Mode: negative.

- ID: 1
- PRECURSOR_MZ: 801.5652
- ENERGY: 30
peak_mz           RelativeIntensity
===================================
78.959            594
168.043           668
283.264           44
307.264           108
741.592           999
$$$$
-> Best ion formula, uncertain: C47H79NO7P-. The selected precursor is its M+1 isotope peak. The spectrum may be mixed. Retention time: 1127 s.

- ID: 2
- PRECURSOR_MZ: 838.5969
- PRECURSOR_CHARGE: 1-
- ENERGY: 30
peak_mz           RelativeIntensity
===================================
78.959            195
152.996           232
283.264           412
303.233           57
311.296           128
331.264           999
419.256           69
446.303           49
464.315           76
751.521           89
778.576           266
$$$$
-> Ion C47H85NO9P-, likely [M+HCOO]- of C46H84NO7P; structure open. Class: Glycerophospholipids. Retention time: 1125 s.
Fragment ions: 78.959 O3P- | 152.996 C3H6O5P- | 283.264 C18H35O2- | 303.233 C20H31O2- | 311.296 C20H39O2- | 331.264 C22H35O2- | 419.256 C21H40O6P- | 446.303 C23H45NO5P- | 464.315 C23H47NO6P- | 778.576 C45H81NO7P- loss of C2H4O2

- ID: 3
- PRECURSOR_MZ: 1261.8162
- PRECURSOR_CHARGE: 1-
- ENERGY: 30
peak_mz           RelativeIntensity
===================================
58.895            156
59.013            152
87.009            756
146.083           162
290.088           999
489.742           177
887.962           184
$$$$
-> Ion C65H117N2O21-, likely [M-H]- of C65H118N2O21; structure open. Class: Sphingolipids. Retention time: 1126 s.
Structure candidates for C65H118N2O21 [M-H]-, most likely first: GM3 d18:1/24:1, CCCCCCCCC=CCCCCCCCCCCCCCC(=O)NC(COC1OC(CO)C(OC2OC(CO)C(O)C(OC3(C(=O)O)CC(O)C(NC(C)=O)C(C(O)C(O)CO)O3)C2O)C(O)C1O)C(O)C=CCCCCCCCCCCCCC, p=43% | GM3 d20:1/22:1, CCCCCCCCC=CCCCCCCCCCCCC(=O)NC(COC1OC(CO)C(OC2OC(CO)C(O)C(OC3(C(=O)O)CC(O)C(NC(C)=O)C(C(O)C(O)CO)O3)C2O)C(O)C1O)C(O)C=CCCCCCCCCCCCCCCC, p=7% | GM3 d20:0/22:2, CCCCCC=CCC=CCCCCCCCCCCCC(=O)NC(COC1OC(CO)C(OC2OC(CO)C(O)C(OC3(C(=O)O)CC(O)C(NC(C)=O)C(C(O)C(O)CO)O3)C2O)C(O)C1O)C(O)CCCCCCCCCCCCCCCCC, p=6% | CCCCCCCCCC=CCCCCCCCCCCCCC(=O)NC(COC1OC(CO)C(OC2OC(CO)C(O)C(OC3(C(=O)O)CC(O)C(NC(C)=O)C(C(O)C(O)CO)O3)C2O)C(O)C1O)C(O)C=CCCCCCCCCCCCCC, p=4% | other, p=40%
Fragment ions: 59.013 C2H3O2- | 87.009 C3H3O3- | 146.083 C6H12NO3- | 290.088 C11H16NO8-

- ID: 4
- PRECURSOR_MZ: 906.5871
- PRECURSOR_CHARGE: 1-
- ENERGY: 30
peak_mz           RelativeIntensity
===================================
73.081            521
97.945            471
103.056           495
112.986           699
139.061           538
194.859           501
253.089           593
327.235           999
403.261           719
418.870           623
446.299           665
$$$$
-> Best ion formula, uncertain: C50H85NO11P-. Retention time: 1124 s.

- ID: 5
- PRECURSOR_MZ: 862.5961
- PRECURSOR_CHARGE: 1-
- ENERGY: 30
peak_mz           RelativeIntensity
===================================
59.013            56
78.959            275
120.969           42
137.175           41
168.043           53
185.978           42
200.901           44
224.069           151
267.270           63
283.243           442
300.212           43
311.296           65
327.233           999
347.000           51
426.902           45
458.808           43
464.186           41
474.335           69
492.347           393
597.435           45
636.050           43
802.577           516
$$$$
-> A weak lead: PC O-40:7, C48H84NO7P, [M+HCOO]-. Retention time: 1127 s.
Fragment ions: 59.013 C2H3O2- | 78.959 O3P- | 120.969 C2H2O4P- | 168.043 C4H11NO4P- | 224.069 C7H15NO5P- | 267.270 C18H35O- | 283.243 C21H31- | 311.296 C20H39O2- | 327.233 C22H31O2- | 474.335 C25H49NO5P- | 802.577 C47H81NO7P- loss of C2H4O2

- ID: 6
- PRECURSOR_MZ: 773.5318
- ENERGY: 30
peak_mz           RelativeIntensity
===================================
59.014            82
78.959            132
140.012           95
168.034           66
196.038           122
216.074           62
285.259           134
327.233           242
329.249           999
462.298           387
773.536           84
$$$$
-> A weak lead: PE O-40:8, C45H76NO7P, [M-H]-. The selected precursor is its M+1 isotope peak. Retention time: 1130 s.

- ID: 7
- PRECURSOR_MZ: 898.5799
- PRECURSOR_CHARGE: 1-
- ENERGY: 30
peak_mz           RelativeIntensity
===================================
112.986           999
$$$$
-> Best ion formula, uncertain: C46H86NNaO12P-. This ion alone may not settle the call. Retention time: 1130 s.
Fragment ions: 112.986 C2H2NaO4-

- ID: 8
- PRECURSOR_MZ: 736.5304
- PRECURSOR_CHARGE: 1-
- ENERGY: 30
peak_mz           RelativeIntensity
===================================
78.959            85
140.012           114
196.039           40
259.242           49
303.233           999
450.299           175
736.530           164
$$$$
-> Best ion formula, uncertain: C42H75NO7P-. Retention time: 1135 s.
Fragment ions: 78.959 O3P- | 140.012 C2H7NO4P- | 196.039 C5H11NO5P- | 259.242 C19H31- | 303.233 C20H31O2- | 450.299 C22H45NO6P- | 736.530 C42H75NO7P- precursor

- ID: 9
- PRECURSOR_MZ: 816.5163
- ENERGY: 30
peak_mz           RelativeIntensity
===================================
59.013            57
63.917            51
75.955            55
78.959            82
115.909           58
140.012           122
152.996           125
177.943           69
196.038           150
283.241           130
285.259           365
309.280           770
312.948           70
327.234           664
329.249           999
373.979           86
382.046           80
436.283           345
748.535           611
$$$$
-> Probably PE O-38:6, C43H76NO7P, as [M-H+HCOONa]-. This ion alone may not settle the call. The spectrum may be mixed. Retention time: 1126 s.
Fragment ions: 59.013 C2H3O2- | 78.959 O3P- | 285.259 C21H33- | 309.280 C20H37O2- | 327.234 C22H31O2- | 329.249 C22H33O2-

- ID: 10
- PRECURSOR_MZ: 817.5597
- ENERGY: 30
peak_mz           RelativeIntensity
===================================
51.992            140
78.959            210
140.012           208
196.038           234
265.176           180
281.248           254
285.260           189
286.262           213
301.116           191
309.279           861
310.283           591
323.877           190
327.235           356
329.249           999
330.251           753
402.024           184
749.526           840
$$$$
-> Best ion formula, uncertain: C47H79NO8P-. The selected precursor is its M+1 isotope peak. Retention time: 1127 s.

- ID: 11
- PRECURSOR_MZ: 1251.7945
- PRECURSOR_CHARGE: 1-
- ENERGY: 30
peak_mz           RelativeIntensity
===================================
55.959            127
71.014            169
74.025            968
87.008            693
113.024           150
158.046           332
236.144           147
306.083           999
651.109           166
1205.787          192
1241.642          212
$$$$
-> Mass differences fit CH2O2 to 1205.787. Retention time: 1129 s.

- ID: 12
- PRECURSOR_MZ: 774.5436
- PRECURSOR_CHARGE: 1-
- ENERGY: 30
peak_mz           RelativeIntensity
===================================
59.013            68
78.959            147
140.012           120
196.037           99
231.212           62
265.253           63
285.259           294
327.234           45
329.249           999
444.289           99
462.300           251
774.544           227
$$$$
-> A weak lead: PE O-40:7, C45H78NO7P, [M-H]-. Retention time: 1133 s.
Fragment ions: 59.013 C2H3O2- | 78.959 O3P- | 140.012 C2H7NO4P- | 196.037 C5H11NO5P- | 231.212 C17H27- | 265.253 C18H33O- | 285.259 C21H33- | 329.249 C22H33O2- | 444.289 C23H43NO5P- | 462.300 C23H45NO6P- | 774.544 C45H77NO7P- precursor

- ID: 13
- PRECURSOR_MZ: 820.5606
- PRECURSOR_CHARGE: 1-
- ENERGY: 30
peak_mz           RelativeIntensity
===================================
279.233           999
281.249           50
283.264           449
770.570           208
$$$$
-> A weak lead: PC 36:2, C44H84NO8P, [M+Cl]-. Retention time: 1118 s.
Fragment ions: 279.233 C18H31O2- | 281.249 C18H33O2- | 283.264 C18H35O2-

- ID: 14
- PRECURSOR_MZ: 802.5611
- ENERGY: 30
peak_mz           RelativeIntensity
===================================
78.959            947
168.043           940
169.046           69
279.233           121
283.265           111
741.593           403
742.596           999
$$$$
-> Best ion formula, uncertain: C43H81NO10P-. Class: Glycerophospholipids. The spectrum may be mixed. Retention time: 1124 s.
Fragment ions: 78.959 O3P- | 168.043 C4H11NO4P- | 279.233 C18H31O2- | 283.265 C18H35O2-

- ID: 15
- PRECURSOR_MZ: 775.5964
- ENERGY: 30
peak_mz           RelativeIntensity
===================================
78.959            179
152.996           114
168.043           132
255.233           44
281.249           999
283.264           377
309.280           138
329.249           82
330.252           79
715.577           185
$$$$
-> Probably SM 36:1;O2, C41H83N2O6P, as [M+HCOO]-. The spectrum may be mixed. Retention time: 1125 s.
Fragment ions: 78.959 O3P- | 152.996 C3H6O5P- | 168.043 C4H11NO4P- | 255.233 C16H31O2- | 281.249 C18H33O2- | 283.264 C18H35O2- | 309.280 C20H37O2- | 329.249 C22H33O2- | 715.577 C40H80N2O6P- loss of C2H4O2

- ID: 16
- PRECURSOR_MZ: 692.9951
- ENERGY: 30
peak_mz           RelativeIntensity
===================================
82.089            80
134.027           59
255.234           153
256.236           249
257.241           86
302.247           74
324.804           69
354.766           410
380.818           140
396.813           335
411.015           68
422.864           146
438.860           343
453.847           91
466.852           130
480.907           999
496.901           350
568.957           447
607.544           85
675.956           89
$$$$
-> Likely inorganic or metal-containing ion. Retention time: 1132 s.

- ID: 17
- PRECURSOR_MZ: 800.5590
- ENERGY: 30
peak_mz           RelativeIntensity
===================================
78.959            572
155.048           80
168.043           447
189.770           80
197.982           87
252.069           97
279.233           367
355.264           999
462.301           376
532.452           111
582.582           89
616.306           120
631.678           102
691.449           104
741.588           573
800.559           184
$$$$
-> A weak lead: PE O-42:8, C47H80NO7P, [M-H]-. Retention time: 1126 s.
Fragment ions: 78.959 O3P- | 155.048 C4H12O4P- | 168.043 C4H11NO4P- | 279.233 C18H31O2- | 355.264 C24H35O2- | 462.301 C30H40NO3- | 532.452 C37H58NO- | 800.559 C47H79NO7P- precursor

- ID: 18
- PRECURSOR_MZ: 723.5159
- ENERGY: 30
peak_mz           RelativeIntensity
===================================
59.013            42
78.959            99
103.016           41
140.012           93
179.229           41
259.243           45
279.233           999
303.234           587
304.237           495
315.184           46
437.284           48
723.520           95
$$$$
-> Ion formula C41H73NO7P-; adduct and structure open. The selected precursor is its M+1 isotope peak. Retention time: 1123 s.

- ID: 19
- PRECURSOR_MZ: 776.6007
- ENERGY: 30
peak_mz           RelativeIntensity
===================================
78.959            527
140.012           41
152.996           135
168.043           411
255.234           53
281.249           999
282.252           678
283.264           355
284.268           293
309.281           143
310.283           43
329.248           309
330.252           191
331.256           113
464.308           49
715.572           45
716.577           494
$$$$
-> Probably SM 36:1;O2, C41H83N2O6P, as [M+HCOO]-. The selected precursor is its M+1 isotope peak. The spectrum may be mixed. Retention time: 1127 s.

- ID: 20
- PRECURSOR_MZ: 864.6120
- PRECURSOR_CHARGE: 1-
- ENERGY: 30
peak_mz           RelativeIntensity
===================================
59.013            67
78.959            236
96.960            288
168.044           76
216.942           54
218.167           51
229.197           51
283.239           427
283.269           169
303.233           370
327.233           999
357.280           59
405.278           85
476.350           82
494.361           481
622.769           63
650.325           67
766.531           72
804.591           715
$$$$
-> A weak lead: PC O-40:6, C48H86NO7P, [M+HCOO]-. Retention time: 1138 s.
Fragment ions: 59.013 C2H3O2- | 78.959 O3P- | 168.044 C4H11NO4P- | 303.233 C20H31O2- | 327.233 C22H31O2- | 357.280 C24H37O2- | 405.278 C21H42O5P- | 476.350 C25H51NO5P- | 494.361 C25H53NO6P- | 804.591 C47H83NO7P- loss of C2H4O2

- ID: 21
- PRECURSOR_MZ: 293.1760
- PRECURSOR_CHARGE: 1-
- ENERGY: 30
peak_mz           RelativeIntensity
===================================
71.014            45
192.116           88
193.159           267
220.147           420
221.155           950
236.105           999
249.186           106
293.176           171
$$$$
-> [M-H]- of C17H26O4; probably CC(C)(C)C1=CC(O)(CCC(=O)O)C=C(C(C)(C)C)C1=O or a near isomer. Class: Prenol lipids. Retention time: 1127 s.
Structure candidates for C17H26O4 [M-H]-, most likely first: CC(C)(C)C1=CC(O)(CCC(=O)O)C=C(C(C)(C)C)C1=O, p=44% | other, p=56%
Fragment ions: 71.014 C3H3O2- | 193.159 C13H21O- | 220.147 C14H20O2-• | 221.155 C14H21O2- loss of C3H4O2 | 236.105 C13H16O4-• | 249.186 C16H25O2- loss of CO2 | 293.176 C17H25O4- precursor

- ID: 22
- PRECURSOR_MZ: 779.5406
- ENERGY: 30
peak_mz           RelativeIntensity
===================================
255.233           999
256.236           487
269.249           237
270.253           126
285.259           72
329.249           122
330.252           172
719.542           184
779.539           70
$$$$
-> Tentatively PE-NMe(18:0/20:5(5Z,8Z,11Z,14Z,17Z)), CCC=CCC=CCC=CCC=CCC=CCCCC(=O)OC(COC(=O)CCCCCCCCCCCCCCCCC)COP(=O)(O)OCCNC or a related isomer (C44H78NO8P, [M-H]-). Class: Glycerophospholipids. The selected precursor is its M+1 isotope peak. The spectrum may be mixed. Retention time: 1126 s.

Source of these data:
MS platform: Thermo Q Exactive Orbitrap
Run details: run type: pooled QC; method: negative mode; genotype: WT; material: Heart; treatment: Control Diet; chromatography: Reversed phase; Imtakt Cadenza CD-C18 (150 x 2.1mm, 3um)
Study: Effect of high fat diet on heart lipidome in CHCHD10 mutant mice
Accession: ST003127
